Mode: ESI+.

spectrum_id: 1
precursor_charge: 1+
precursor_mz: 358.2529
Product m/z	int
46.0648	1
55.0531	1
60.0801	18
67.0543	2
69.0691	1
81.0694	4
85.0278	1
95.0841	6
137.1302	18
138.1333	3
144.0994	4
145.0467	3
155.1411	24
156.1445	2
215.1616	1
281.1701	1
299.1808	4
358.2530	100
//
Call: A weak lead: CAR 12:1;O, C19H35NO5, [M+H]+. (p = 0.61). RT 559 s. Energy setting: 20.
Peak formulas, by exact mass: 358.2530: C19H36NO5+ precursor; 299.1808: C16H27O5+ (C3H9N lost); 281.1701: C16H25O4+ (C3H11NO lost); 215.1616: C12H23O3+; 155.1411: C10H19O+; 144.0994: C7H14NO2+; 137.1302: C10H17+; 95.0841: C7H11+; 81.0694: C6H9+; 67.0543: C5H7+; 60.0801: C3H10N+

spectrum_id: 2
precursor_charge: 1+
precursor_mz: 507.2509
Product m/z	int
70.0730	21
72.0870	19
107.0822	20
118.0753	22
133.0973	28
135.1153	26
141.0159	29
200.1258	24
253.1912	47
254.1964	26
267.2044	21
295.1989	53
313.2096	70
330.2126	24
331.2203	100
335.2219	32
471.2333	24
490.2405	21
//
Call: Best ion formula, uncertain: C27H39O9+. A better scan would help confirm this. Some main peaks are unassigned, so the spectrum may be mixed. RT 559 s. Energy setting: 20.

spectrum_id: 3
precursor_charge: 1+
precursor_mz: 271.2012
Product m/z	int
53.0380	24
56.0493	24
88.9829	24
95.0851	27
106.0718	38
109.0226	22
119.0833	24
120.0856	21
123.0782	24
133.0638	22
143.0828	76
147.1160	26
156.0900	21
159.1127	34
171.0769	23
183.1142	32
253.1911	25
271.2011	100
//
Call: Losses from the precursor: H2O to 253.1911. By mass alone: 56.0493 C3H6N+. RT 559 s. Energy setting: 20.

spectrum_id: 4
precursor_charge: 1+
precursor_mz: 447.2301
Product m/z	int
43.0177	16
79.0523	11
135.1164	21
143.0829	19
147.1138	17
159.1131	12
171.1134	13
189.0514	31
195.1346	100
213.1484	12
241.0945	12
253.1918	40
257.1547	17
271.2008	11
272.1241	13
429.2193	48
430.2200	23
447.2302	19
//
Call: Best ion formula, uncertain: C25H35O7+. A better scan would help confirm this. Some main peaks are unassigned, so the spectrum may be mixed. RT 559 s. Energy setting: 20.

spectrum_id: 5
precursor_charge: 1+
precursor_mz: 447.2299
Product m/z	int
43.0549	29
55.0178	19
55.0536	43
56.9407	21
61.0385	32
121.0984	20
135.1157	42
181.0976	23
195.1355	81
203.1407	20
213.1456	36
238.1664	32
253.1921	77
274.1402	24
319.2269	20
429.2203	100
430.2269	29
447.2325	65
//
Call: Best ion formula, uncertain: C25H35O7+. A better scan would help confirm this. (p = 0.79). RT 559 s. Energy setting: 20.
Peak formulas, by exact mass: 447.2325: C25H35O7+ precursor; 429.2203: C25H33O6+ (H2O lost); 319.2269: C20H31O3+; 253.1921: C19H25+; 213.1456: C12H21O3+; 203.1407: C14H19O+; 195.1355: C12H19O2+; 135.1157: C10H15+; 55.0536: C4H7+; 55.0178: C3H3O+; 43.0549: C3H7+

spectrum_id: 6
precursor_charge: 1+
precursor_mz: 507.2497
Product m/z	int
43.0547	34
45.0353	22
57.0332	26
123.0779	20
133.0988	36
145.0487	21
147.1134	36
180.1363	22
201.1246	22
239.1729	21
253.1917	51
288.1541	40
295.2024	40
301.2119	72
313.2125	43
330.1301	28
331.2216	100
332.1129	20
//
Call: Losses from the precursor: C6H8O6 to 331.2216. By mass alone: 57.0332 C3H5O+, 43.0547 C3H7+. Tentative formulas, best first: C26H39N2O6S+ (96% of fragment height). RT 559 s. Energy setting: 20.

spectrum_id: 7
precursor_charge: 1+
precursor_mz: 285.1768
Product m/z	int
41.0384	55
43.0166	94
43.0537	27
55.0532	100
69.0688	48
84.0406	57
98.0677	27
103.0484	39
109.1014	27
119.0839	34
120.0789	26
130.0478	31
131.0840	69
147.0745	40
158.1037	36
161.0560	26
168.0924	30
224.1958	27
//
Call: Ion formula C14H25N2O4+; adduct and structure open. Likely class: Carboxylic acids and derivatives. A better scan would help confirm this. (p = 0.94). RT 559 s. Energy setting: 20.
Peak formulas, by exact mass: 161.0560: C5H9N2O4+; 147.0745: C5H11N2O3+; 131.0840: C10H11+; 130.0478: C5H8NO3+; 120.0789: C8H10N+; 119.0839: C9H11+; 109.1014: C8H13+; 103.0484: C3H7N2O2+; 69.0688: C5H9+; 55.0532: C4H7+; 43.0537: C3H7+; 43.0166: C2H3O+; 41.0384: C3H5+

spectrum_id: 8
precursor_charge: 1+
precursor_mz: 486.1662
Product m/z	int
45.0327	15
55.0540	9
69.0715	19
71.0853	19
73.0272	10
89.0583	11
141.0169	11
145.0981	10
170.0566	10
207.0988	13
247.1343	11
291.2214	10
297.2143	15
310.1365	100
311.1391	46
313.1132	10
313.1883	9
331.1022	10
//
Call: Likely formula C23H29NO9 ([M+Na]+, ion C23H29NNaO9+). Another ion of the same compound would help confirm this. (p = 0.74). RT 559 s. Energy setting: 20.
Peak formulas, by exact mass: 331.1022: C14H19O9+; 170.0566: C9H9NNaO+; 89.0583: C4H9O2+; 73.0272: C3H5O2+; 71.0853: C5H11+; 55.0540: C4H7+; 45.0327: C2H5O+

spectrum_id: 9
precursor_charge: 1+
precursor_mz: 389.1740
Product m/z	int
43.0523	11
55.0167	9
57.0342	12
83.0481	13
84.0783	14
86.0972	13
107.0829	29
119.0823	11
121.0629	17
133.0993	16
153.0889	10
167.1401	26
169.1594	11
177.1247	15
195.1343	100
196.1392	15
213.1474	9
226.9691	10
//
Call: By mass alone: 86.0972 C5H12N+, 57.0342 C3H5O+, 55.0167 C3H3O+, 43.0523 C3H7+. RT 559 s. Energy setting: 20.

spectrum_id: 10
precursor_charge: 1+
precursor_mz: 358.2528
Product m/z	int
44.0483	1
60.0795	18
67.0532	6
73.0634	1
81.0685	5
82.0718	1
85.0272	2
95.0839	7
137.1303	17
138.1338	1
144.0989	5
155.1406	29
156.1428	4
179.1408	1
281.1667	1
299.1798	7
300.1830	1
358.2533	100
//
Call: A weak lead: CAR 12:1;O, C19H35NO5, [M+H]+. (p = 0.61). RT 560 s. Energy setting: 20.
Peak formulas, by exact mass: 358.2533: C19H36NO5+ precursor; 155.1406: C10H19O+; 137.1303: C10H17+; 95.0839: C7H11+; 85.0272: C4H5O2+; 81.0685: C6H9+; 67.0532: C5H7+; 60.0795: C3H10N+; 44.0483: C2H6N+

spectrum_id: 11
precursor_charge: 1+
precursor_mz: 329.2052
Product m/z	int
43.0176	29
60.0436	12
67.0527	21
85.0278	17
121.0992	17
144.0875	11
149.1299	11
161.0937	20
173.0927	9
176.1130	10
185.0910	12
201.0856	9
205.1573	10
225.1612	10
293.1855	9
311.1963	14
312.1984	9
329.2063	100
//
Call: Ion formula C21H29O3+; adduct and structure open. A better scan would help confirm this. (p = 0.93). RT 560 s. Energy setting: 20.
Peak formulas, by exact mass: 329.2063: C21H29O3+ precursor; 311.1963: C21H27O2+ (H2O lost); 293.1855: C21H25O+ (2 H2O lost); 225.1612: C17H21+; 205.1573: C14H21O+; 161.0937: C11H13O+; 149.1299: C11H17+; 121.0992: C9H13+; 85.0278: C4H5O2+; 67.0527: C5H7+; 43.0176: C2H3O+
Possible structures for C21H28O3 [M+H]+ (probability): CC12CCC(=O)C=C1CCC1C2CCC2(C)C1CCC21OCC1=O (0.12); Nomegestrol, CC(=O)C1(O)CCC2C3C=C(C)C4=CC(=O)CCC4C3CCC21C (0.04); CC(=O)C12OC1CC1C3CCC4=CC(=O)CCC4(C)C3CCC12C (0.03); Segesterone, C=C1CC2C3CCC4=CC(=O)CCC4C3CCC2(C)C1(O)C(C)=O (0.03); other (0.78)

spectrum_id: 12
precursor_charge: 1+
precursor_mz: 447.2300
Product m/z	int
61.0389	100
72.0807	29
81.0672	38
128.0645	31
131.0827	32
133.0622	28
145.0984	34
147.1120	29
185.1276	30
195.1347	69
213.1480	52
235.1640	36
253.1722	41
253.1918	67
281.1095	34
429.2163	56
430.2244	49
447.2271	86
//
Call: Losses from the precursor: H2O to 429.2163. By mass alone: 72.0807 C4H10N+. RT 560 s. Energy setting: 20.

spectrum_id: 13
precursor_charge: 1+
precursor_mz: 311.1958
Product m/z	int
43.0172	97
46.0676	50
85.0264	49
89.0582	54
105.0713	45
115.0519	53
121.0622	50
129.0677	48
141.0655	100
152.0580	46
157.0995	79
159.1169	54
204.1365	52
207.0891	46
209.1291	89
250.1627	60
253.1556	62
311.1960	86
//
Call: Best ion formula, uncertain: C21H27O2+. A better scan would help confirm this. (p = 0.79). RT 560 s. Energy setting: 20.
Peak formulas, by exact mass: 311.1960: C21H27O2+ precursor; 253.1556: C18H21O+ (C3H6O lost); 209.1291: C16H17+; 159.1169: C12H15+; 157.0995: C12H13+; 129.0677: C10H9+; 115.0519: C9H7+; 85.0264: C4H5O2+; 43.0172: C2H3O+

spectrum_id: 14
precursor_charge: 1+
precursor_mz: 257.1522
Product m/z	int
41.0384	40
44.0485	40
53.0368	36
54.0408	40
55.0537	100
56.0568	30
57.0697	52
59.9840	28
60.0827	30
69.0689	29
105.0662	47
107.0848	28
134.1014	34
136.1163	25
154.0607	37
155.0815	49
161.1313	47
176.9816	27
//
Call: Best ion formula, uncertain: C17H21O2+. Some main peaks are unassigned, so the spectrum may be mixed. RT 560 s. Energy setting: 20.

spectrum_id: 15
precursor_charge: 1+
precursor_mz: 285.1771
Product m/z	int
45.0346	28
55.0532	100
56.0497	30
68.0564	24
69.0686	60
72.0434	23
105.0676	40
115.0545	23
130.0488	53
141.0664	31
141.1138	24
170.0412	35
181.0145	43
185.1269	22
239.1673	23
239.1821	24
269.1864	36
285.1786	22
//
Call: Likely formula C14H24N2O4 ([M+H]+, ion C14H25N2O4+). Likely class: Carboxylic acids and derivatives. A better scan would help confirm this. (p = 0.71). RT 561 s. Energy setting: 20.
Peak formulas, by exact mass: 285.1786: C14H25N2O4+ precursor; 185.1269: C9H17N2O2+; 141.0664: C6H9N2O2+; 130.0488: C5H8NO3+; 115.0545: C9H7+; 105.0676: C8H9+; 72.0434: C3H6NO+; 69.0686: C5H9+; 56.0497: C3H6N+; 55.0532: C4H7+; 45.0346: C2H5O+

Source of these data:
Source: Homo sapiens
Acquired on: Bruker TIMS tof MS
Study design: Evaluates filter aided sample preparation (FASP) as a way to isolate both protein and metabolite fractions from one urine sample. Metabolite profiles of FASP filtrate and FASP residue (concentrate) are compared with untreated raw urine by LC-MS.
Material: urine
Extract: untreated raw urine
Run details: factor: Metabolite peak Area; chromatography: Reversed phase; Bruker Intensity Solo 1.8 C18-2 (2.1 × 100 mm 1.8 μm 90 Å); sample source: Urine
Study: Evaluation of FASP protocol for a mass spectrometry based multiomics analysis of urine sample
